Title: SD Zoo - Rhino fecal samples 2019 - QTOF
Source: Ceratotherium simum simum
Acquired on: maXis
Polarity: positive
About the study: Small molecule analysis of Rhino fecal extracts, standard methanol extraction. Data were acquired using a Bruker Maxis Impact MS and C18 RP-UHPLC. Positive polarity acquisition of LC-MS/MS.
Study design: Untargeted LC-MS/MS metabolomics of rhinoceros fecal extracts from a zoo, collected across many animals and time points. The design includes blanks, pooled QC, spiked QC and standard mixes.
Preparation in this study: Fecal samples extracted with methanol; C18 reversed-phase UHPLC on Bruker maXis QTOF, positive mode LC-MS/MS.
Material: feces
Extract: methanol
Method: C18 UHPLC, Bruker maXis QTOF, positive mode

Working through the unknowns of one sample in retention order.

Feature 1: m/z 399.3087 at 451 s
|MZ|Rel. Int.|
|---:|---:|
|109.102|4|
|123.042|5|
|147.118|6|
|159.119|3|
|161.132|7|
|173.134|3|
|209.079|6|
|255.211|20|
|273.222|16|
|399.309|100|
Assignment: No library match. Formula: undetermined. Fragments with one fitting formula: 173.134 C13H17+, 147.118 C11H15+, 109.102 C8H13+.

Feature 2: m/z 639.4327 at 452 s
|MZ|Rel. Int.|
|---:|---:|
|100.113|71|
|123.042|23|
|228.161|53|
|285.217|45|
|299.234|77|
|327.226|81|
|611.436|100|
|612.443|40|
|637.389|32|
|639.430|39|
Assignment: Ion C33H59N4O8+, likely [M+H]+ of C33H58N4O8; structure open.
Ranked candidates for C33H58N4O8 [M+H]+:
Sporidesmolide-I, CC(C)CC1N=C(O)C(C(C)C)N=C(O)C(C(C)C)OC(=O)C(CC(C)C)N(C)C(=O)C(C(C)C)N=C(O)C(C(C)C)OC1=O 23%
CC(C)CC1NC(=O)C(C(C)C)NC(=O)CC(C)COC(=O)C(CC(C)C)N(C)C(=O)C(C(C)C)NC(=O)C(C(C)C)OC1=O 22%
something else 55%
Assigned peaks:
m/z 100.113 C6H14N+
m/z 228.161 C12H22NO3+
m/z 299.234 C16H31N2O3+
m/z 327.226 C12H31N4O6+
m/z 639.430 C33H59N4O8+ precursor

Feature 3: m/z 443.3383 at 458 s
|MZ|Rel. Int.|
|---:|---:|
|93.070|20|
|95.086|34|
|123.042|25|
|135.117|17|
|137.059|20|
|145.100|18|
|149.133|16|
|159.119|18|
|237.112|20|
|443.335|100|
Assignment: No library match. Formula: undetermined. Fragments with one fitting formula: 149.133 C11H17+, 135.117 C10H15+, 95.086 C7H11+, 93.070 C7H9+.

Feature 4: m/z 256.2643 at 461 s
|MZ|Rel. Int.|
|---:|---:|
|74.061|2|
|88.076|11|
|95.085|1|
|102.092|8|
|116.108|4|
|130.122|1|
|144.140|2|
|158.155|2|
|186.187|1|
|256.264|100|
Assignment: Likely Palmitamide, CCCCCCCCCCCCCCCC(N)=O or a close isomer (C16H33NO, [M+H]+). Class: Fatty Acyls.
Ranked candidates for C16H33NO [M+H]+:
Palmitamide, CCCCCCCCCCCCCCCC(N)=O 74%
something else 26%
Assigned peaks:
m/z 74.061 C3H8NO+
m/z 88.076 C4H10NO+
m/z 102.092 C5H12NO+
m/z 116.108 C6H14NO+
m/z 158.155 C9H20NO+ loss of C7H14
m/z 186.187 C11H24NO+ loss of C5H10
m/z 256.264 C16H34NO+ precursor

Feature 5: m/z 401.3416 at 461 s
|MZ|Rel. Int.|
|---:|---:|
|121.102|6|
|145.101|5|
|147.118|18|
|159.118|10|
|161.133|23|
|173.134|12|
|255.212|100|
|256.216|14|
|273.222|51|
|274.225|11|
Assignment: Ion C27H45O2+, likely [M+H]+ of C27H44O2; structure open. Class: Steroids and steroid derivatives.
Ranked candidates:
C=C(C)CCC1OC2CC3C4CCC5CC(O)CCC5(C)C4CCC3(C)C2C1C as [M+H]+ 28%
CC(CO)CCC1OC2CC3C4CCC5CC(O)CCC5(C)C4CCC3(C)C2C1C as [M+H-H2O]+ 6%
CC(CO)CCC1OC2CC3C4CC=C5CCCCC5(C)C4CCC3(C)C2C1C as [M+H]+ 5%
Sapogenins, CC1CCC2(OC1)OC1CC3C4CCC5CCCCC5(C)C4CCC3(C)C1C2C as [M+H]+ 4%
something else 57%
Assigned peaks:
m/z 121.102 C9H13+
m/z 145.101 C11H13+
m/z 147.118 C11H15+
m/z 159.118 C12H15+
m/z 161.133 C12H17+
m/z 173.134 C13H17+
m/z 255.212 C19H27+
m/z 273.222 C19H29O+

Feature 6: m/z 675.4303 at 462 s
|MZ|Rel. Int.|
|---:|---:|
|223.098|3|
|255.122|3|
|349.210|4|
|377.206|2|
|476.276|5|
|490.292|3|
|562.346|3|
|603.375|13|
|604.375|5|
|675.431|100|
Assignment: Ion C34H60N4NaO8+, likely [M+Na]+ of C34H60N4O8; structure open. A better scan would help confirm this.
Ranked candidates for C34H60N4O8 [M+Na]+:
CC(C)CC1NC(=O)C(C(C)C)NC(=O)C(C(C)C)OC(=O)C(CC(C)C)N(C)C(=O)C(C(C)C)NC(=O)C(CC(C)C)OC1=O 5%
Sporidesmolide II, CCC(C)C1N=C(O)C(C(C)C)OC(=O)C(CC(C)C)N(C)C(=O)C(C(C)C)N=C(O)C(C(C)C)OC(=O)C(CC(C)C)N=C1O 4%
CC(C)CC1C(=O)OC(C(C)C)C(=O)NC(C(C)C)C(=O)N(C)C(CC(C)C)C(=O)OC(C(C)C)C(=O)NC(C(C)C)C(=O)N1C (in silico) 3%
something else 88%
Assigned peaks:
m/z 562.346 C28H49N3NaO7+
m/z 675.431 C34H60N4NaO8+ precursor

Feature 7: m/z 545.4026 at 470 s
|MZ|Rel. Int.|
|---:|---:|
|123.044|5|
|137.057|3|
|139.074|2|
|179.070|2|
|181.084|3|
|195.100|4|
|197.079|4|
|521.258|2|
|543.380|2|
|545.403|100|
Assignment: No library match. Formula: undetermined.

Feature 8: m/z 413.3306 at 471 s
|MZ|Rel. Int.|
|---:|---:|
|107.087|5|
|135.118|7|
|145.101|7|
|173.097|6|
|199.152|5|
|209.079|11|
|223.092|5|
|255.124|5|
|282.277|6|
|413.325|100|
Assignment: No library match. Formula: undetermined. Fragments with one fitting formula: 145.101 C11H13+, 135.118 C10H15+.

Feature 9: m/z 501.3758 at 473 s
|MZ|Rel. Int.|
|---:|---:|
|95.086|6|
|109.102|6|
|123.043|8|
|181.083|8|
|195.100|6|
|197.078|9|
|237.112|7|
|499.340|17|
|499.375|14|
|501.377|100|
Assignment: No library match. Formula: undetermined. Fragments with one fitting formula: 109.102 C8H13+, 95.086 C7H11+.

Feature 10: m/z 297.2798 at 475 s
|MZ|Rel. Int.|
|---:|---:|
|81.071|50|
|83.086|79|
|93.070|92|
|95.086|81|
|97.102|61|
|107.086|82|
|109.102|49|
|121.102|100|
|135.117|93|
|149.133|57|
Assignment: Ion C19H37O2+, likely [M+H]+ of C19H36O2; structure open.
Assigned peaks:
m/z 81.071 C6H9+
m/z 83.086 C6H11+
m/z 93.070 C7H9+
m/z 95.086 C7H11+
m/z 97.102 C7H13+
m/z 107.086 C8H11+
m/z 109.102 C8H13+
m/z 121.102 C9H13+
m/z 135.117 C10H15+
m/z 149.133 C11H17+

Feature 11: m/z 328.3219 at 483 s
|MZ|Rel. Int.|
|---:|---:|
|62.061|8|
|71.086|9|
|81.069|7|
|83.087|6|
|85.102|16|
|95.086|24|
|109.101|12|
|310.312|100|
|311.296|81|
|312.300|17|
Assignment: [M+H]+ of C20H41NO2; a weak lead is NAE 18:0, CCCCCCCCCCCCCCCCCC(=O)NCCO or something close to it.
Ranked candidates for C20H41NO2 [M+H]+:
NAE 18:0, CCCCCCCCCCCCCCCCCC(=O)NCCO 58%
something else 42%
Assigned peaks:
m/z 71.086 C5H11+
m/z 83.087 C6H11+
m/z 85.102 C6H13+
m/z 95.086 C7H11+
m/z 109.101 C8H13+
m/z 310.312 C20H40NO+ loss of H2O
m/z 311.296 C20H39O2+ loss of NH3

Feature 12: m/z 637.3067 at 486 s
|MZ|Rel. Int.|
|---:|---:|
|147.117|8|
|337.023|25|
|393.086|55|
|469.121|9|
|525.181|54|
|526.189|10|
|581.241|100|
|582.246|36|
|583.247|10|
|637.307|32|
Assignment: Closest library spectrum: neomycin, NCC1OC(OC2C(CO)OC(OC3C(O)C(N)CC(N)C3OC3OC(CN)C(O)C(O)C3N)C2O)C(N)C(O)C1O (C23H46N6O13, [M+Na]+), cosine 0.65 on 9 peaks; too weak to name it. Formula: undetermined. Fragments with one fitting formula: 147.117 C11H15+.

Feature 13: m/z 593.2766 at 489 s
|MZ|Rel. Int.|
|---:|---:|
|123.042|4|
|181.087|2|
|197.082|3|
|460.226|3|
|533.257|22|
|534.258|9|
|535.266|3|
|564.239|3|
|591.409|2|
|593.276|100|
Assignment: Ion formula probably C35H37N4O5+.
Assigned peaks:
m/z 460.226 C27H30N3O4+
m/z 533.257 C33H33N4O3+ loss of C2H4O2
m/z 564.239 C33H32N4O5+•
m/z 593.276 C35H37N4O5+ precursor

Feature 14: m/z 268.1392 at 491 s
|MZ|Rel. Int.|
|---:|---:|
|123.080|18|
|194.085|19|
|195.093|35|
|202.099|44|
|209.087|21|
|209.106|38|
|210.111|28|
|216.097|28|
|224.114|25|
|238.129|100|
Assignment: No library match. Formula: undetermined. Neutral losses: CH2O to 238.129.

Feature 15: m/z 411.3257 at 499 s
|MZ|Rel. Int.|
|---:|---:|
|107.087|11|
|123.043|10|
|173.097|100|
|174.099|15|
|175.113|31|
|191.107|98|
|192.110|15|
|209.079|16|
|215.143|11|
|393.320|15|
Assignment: Ion C28H43O2+, likely [M+H]+ of C28H42O2; structure open.
Ranked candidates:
C=C(CCC(C)C1CCC2C3=C(CCC21C)C1(C)CCC(O)CC1=CC3=O)C(C)C as [M+H]+ (in silico) 13%
Ergosterol peroxide, CC(C)C(C)C=CC(C)C1CCC2C1(C)CCC1C23C=CC2(CC(O)CCC12C)OO3 as [M+H-H2O]+ 7%
something else 80%
Assigned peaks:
m/z 107.087 C8H11+
m/z 173.097 C12H13O+
m/z 175.113 C12H15O+
m/z 191.107 C12H15O2+
m/z 215.143 C15H19O+

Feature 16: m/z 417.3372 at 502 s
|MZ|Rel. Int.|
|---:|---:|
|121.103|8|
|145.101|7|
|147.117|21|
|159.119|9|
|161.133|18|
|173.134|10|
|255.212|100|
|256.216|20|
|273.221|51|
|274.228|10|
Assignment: Tentatively Tigogenin, CC1CCC2(OC1)OC1CC3C4CCC5CC(O)CCC5(C)C4CCC3(C)C1C2C (C27H44O3, [M+H]+).
Ranked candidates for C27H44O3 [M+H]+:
Tigogenin, CC1CCC2(OC1)OC1CC3C4CCC5CC(O)CCC5(C)C4CCC3(C)C1C2C 56%
CC1CCC2(OC1)OC1CC3C4CCC5CCC(O)CC5(C)C4CCC3(C)C1C2C 9%
CC1=C(CCC(C)CO)OC2CC3C4CCC5CC(O)CCC5(C)C4CCC3(C)C12 3%
something else 32%
Assigned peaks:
m/z 121.103 C9H13+
m/z 145.101 C11H13+
m/z 147.117 C11H15+
m/z 161.133 C12H17+
m/z 173.134 C13H17+
m/z 255.212 C19H27+

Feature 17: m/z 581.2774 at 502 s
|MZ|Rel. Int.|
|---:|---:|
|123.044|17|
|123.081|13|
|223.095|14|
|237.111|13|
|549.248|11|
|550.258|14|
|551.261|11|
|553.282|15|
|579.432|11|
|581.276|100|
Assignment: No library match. Formula: undetermined. Fragments with one fitting formula: 123.081 C8H11O+.

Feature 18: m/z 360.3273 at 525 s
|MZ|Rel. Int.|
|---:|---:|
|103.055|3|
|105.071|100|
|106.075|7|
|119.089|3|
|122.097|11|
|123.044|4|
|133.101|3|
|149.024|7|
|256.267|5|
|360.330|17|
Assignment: Likely C16 0 N-Acyl 2-phenylethylamine, CCCCCCCCCCCCCCCC(=O)NCCc1ccccc1 or a close isomer (C24H41NO, [M+H]+).
Ranked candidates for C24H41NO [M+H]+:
C16 0 N-Acyl 2-phenylethylamine, CCCCCCCCCCCCCCCC(=O)NCCc1ccccc1 79%
something else 21%
Assigned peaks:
m/z 105.071 C8H9+
m/z 122.097 C8H12N+
m/z 360.330 C24H42NO+ precursor

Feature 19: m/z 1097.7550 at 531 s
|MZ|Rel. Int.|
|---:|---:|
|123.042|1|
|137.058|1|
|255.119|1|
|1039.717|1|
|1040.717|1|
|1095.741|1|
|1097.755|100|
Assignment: [M+Na]+ of C57H102N8O11; a weak lead is CCC(C)CC(C)CC(C)CC1NC(=O)C(C(C)C)N(C)C(=O)C(C(C)CC)OC(=O)C(C(C)(C)O)N(C)C(=O)C(CC(C)C)NC(=O)C(C(C)C)N(C)C(=O)C(C(C)CC)NC(=O)C2CCCN2C(=O)CN(C)C1=O or something close to it. Class: Peptidomimetics. Another ion of the same compound would help confirm this.
Assigned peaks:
m/z 1040.717 C55H97N6NaO11+•
m/z 1097.755 C57H102N8NaO11+ precursor

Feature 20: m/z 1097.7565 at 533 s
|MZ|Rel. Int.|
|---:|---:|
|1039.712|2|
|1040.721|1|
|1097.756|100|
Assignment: [M+Na]+ of C57H102N8O11; a weak lead is CCC(C)CC(C)CC(C)CC1NC(=O)C(C(C)C)N(C)C(=O)C(C(C)CC)OC(=O)C(C(C)(C)O)N(C)C(=O)C(CC(C)C)NC(=O)C(C(C)C)N(C)C(=O)C(C(C)CC)NC(=O)C2CCCN2C(=O)CN(C)C1=O or something close to it. Another ion of the same compound would help confirm this.
Assigned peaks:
m/z 1039.712 C55H96N6NaO11+ loss of C2H6N2
m/z 1040.721 C55H97N6NaO11+•
m/z 1097.756 C57H102N8NaO11+ precursor

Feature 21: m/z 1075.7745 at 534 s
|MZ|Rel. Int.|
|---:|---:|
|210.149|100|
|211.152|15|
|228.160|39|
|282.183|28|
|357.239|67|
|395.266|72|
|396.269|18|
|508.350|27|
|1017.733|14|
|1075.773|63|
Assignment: Likely CCC(C)CC(C)CC(C)CC1NC(=O)C(C(C)C)N(C)C(=O)C(C(C)CC)OC(=O)C(C(C)(C)O)N(C)C(=O)C(CC(C)C)NC(=O)C(C(C)C)N(C)C(=O)C(C(C)CC)NC(=O)C2CCCN2C(=O)CN(C)C1=O or a close isomer (C57H102N8O11, [M+H]+). Class: Peptidomimetics.
Ranked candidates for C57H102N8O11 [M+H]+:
CCC(C)CC(C)CC(C)CC1NC(=O)C(C(C)C)N(C)C(=O)C(C(C)CC)OC(=O)C(C(C)(C)O)N(C)C(=O)C(CC(C)C)NC(=O)C(C(C)C)N(C)C(=O)C(C(C)CC)NC(=O)C2CCCN2C(=O)CN(C)C1=O 74%
something else 26%
Assigned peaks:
m/z 210.149 C12H20NO2+
m/z 228.160 C12H22NO3+
m/z 282.183 C14H24N3O3+
m/z 1017.733 C54H97N8O10+ loss of C3H6O
m/z 1075.773 C57H103N8O11+ precursor

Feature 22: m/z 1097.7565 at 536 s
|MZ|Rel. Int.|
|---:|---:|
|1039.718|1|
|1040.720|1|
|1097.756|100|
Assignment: [M+Na]+ of C57H102N8O11; a weak lead is CCC(C)CC(C)CC(C)CC1NC(=O)C(C(C)C)N(C)C(=O)C(C(C)CC)OC(=O)C(C(C)(C)O)N(C)C(=O)C(CC(C)C)NC(=O)C(C(C)C)N(C)C(=O)C(C(C)CC)NC(=O)C2CCCN2C(=O)CN(C)C1=O or something close to it. Class: Peptidomimetics. Another ion of the same compound would help confirm this.
Assigned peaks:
m/z 1040.720 C55H97N6NaO11+•
m/z 1097.756 C57H102N8NaO11+ precursor

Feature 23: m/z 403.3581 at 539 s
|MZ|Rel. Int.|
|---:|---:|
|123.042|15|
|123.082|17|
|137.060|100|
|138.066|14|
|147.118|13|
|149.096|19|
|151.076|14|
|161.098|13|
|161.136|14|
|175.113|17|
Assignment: Ion formula probably C27H47O2+.
Assigned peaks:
m/z 123.082 C8H11O+
m/z 147.118 C11H15+
m/z 149.096 C10H13O+
m/z 151.076 C9H11O2+
m/z 161.098 C11H13O+
m/z 175.113 C12H15O+

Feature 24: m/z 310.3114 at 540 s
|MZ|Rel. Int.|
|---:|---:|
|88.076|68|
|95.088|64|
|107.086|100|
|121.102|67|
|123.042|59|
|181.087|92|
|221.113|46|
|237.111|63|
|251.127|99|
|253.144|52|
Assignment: Ion formula C20H40NO+; adduct and structure open. A better scan would help confirm this. Some main peaks are unassigned, so the spectrum may be mixed.

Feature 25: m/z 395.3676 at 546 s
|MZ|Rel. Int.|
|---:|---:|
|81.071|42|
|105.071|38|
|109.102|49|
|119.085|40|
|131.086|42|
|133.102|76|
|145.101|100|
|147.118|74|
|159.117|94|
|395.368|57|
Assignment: Ion formula probably C29H47+.
Ranked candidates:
Ikshusterol, CCC(CCC(C)C1CCC2C3C(O)C=C4CC(O)CCC4(C)C3CCC12C)C(C)C as [M+H-2H2O]+ 19%
Stigmast-4-ene-3,6-diol, CCC(CCC(C)C1CCC2C3CC(O)C4=CC(O)CCC4(C)C3CCC12C)C(C)C as [M+H-2H2O]+ 4%
CCC(CCC(C)C1CCC2C3C=CC4=CC=CCC4(C)C3CCC12C)C(C)C as [M+H]+ 4%
something else 73%
Assigned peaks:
m/z 81.071 C6H9+
m/z 105.071 C8H9+
m/z 109.102 C8H13+
m/z 119.085 C9H11+
m/z 131.086 C10H11+
m/z 133.102 C10H13+
m/z 147.118 C11H15+
m/z 159.117 C12H15+
m/z 395.368 C29H47+ precursor

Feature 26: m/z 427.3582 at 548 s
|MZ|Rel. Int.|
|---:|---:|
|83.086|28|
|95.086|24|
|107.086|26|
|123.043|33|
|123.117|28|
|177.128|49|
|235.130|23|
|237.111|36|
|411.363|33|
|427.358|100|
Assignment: Ion formula C29H47O2+; adduct and structure open.

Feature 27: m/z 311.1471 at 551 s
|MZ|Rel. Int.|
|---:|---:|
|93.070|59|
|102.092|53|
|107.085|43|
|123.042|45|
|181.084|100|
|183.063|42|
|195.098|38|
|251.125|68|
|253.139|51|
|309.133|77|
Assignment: Ion formula probably C14H24NaO6+.

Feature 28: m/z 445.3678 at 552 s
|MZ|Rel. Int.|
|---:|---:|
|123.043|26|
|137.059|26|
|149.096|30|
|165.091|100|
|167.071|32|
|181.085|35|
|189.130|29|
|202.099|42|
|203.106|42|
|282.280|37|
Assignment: Ion formula probably C29H49O3+.
Assigned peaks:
m/z 149.096 C10H13O+
m/z 165.091 C10H13O2+
m/z 167.071 C9H11O3+

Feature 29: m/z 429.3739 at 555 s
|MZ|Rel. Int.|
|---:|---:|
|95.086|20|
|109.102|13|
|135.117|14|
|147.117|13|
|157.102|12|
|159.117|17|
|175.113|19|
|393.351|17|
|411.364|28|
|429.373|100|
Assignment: [M+H]+ of C29H48O2; a weak lead is CCC(CCC(C)C1CCC2C3C(=O)C=C4CC(O)CCC4(C)C3CCC12C)C(C)C or something close to it. Class: Steroids and steroid derivatives.
Ranked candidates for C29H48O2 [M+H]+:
CCC(CCC(C)C1CCC2C3C(=O)C=C4CC(O)CCC4(C)C3CCC12C)C(C)C 24%
6alpha-hydroxystigmast-4-en-3-one, CCC(CCC(C)C1CCC2C3CC(O)C4=CC(=O)CCC4(C)C3CCC12C)C(C)C 10%
CCC(CCC(C)C1CCC2C3C(C=O)=C4CC(O)CCC4(C)C3CCC12C)C(C)C 5%
something else 61%
Assigned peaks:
m/z 95.086 C7H11+
m/z 109.102 C8H13+
m/z 135.117 C10H15+
m/z 147.117 C11H15+
m/z 157.102 C12H13+
m/z 159.117 C12H15+
m/z 175.113 C12H15O+
m/z 411.364 C29H47O+ loss of H2O
m/z 429.373 C29H49O2+ precursor

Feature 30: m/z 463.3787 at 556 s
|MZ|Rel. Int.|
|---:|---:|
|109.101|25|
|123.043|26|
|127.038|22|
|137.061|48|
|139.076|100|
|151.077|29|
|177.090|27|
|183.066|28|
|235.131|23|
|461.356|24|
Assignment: Ion formula probably C29H51O4+.
Ranked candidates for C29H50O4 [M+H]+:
Alpha-Tocospiro A, CC(=O)C1(O)C(C)=C(C)C(=O)C12CCC(C)(CCCC(C)CCCC(C)CCCC(C)C)O2 15%
CC(=O)C12OC(C)(CCCC(C)CCCC(C)CCCC(C)C)CCC1(O)C(=O)C(C)=C2C 3%
something else 82%
Assigned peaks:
m/z 109.101 C8H13+
m/z 139.076 C8H11O2+
m/z 151.077 C9H11O2+
m/z 183.066 C9H11O4+

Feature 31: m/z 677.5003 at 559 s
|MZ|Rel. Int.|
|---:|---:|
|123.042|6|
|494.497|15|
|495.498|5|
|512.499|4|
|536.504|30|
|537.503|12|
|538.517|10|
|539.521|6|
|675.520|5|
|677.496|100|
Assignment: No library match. Formula: undetermined.

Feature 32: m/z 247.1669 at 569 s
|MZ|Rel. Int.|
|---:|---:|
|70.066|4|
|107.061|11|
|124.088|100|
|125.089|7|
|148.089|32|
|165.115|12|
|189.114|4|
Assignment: Ion formula probably C12H19N6+.
Assigned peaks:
m/z 107.061 C6H7N2+
m/z 124.088 C6H10N3+
m/z 148.089 C8H10N3+ loss of C4H9N3
m/z 165.115 C8H13N4+ loss of C4H6N2
m/z 189.114 C10H13N4+ loss of C2H6N2

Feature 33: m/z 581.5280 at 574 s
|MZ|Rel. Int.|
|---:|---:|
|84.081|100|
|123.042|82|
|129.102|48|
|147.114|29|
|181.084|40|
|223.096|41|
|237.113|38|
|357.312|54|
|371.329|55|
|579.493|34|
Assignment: Ion C35H69N2O4+, likely [M+H]+ of C35H68N2O4; structure open.

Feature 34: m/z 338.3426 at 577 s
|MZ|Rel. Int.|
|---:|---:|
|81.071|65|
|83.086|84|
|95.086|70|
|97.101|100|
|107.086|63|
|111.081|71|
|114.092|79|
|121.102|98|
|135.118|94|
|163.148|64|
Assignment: Ion C22H44NO+, likely [M+H]+ of C22H43NO; structure open.
Assigned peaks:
m/z 81.071 C6H9+
m/z 83.086 C6H11+
m/z 95.086 C7H11+
m/z 97.101 C7H13+
m/z 107.086 C8H11+
m/z 111.081 C7H11O+
m/z 114.092 C6H12NO+
m/z 121.102 C9H13+
m/z 135.118 C10H15+
m/z 163.148 C12H19+
